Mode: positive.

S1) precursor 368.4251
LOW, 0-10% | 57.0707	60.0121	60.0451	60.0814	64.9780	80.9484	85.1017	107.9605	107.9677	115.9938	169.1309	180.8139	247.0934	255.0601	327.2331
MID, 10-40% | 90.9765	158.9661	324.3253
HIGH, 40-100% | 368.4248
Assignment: Ion formula probably C25H54N+. This scan alone may not settle the call. Elutes at 6.3 min.

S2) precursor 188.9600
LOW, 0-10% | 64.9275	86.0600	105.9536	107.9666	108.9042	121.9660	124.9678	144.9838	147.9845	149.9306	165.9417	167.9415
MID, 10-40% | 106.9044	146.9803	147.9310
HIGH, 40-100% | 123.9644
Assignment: Reads as inorganic or metal-containing ion. Confidence 0.80. Elutes at 6.4 min.

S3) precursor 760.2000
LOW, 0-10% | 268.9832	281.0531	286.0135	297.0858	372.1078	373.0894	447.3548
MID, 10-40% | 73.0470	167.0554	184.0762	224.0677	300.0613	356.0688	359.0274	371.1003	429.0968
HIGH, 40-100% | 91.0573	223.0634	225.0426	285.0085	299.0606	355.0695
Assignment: Reads as siloxane background ion. Confidence 0.95. Elutes at 6.4 min.

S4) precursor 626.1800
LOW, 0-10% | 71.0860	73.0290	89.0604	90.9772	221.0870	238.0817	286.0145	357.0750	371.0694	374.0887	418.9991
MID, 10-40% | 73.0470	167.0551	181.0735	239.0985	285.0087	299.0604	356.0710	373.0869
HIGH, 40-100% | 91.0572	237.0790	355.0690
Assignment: Reads as siloxane background ion. Confidence 0.95. Elutes at 6.3 min.

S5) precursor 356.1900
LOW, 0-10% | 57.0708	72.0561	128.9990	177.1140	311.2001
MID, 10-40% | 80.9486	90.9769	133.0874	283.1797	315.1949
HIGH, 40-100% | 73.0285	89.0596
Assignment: Formula: undetermined. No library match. Elutes at 6.4 min.

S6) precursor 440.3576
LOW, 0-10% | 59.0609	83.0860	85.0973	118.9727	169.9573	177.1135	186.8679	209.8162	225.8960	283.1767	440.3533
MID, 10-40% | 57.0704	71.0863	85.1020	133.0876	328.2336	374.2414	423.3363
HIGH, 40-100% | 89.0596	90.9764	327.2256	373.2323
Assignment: Ion formula probably C22H50NO7+. Elutes at 6.4 min.

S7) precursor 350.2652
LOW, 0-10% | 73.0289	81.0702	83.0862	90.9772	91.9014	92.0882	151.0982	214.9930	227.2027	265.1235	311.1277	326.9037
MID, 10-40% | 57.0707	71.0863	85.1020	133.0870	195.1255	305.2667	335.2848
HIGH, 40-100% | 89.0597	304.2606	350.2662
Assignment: Precursor loses CH2O2 to 304.2606. Formula: undetermined. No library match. Elutes at 6.3 min.

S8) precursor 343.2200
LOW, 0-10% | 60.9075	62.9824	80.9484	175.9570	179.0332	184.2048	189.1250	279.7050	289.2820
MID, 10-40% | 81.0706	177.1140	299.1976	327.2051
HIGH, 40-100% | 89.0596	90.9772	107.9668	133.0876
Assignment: Formula: undetermined. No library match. Elutes at 6.3 min.

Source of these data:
Mass spectrometer: Q Exactive
Preparation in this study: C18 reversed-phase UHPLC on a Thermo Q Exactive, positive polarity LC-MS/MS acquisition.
Run type: pooled QC
Method: C18 RP-UHPLC, positive mode, Q Exactive
Data set: ONR HumanStudy
Accession: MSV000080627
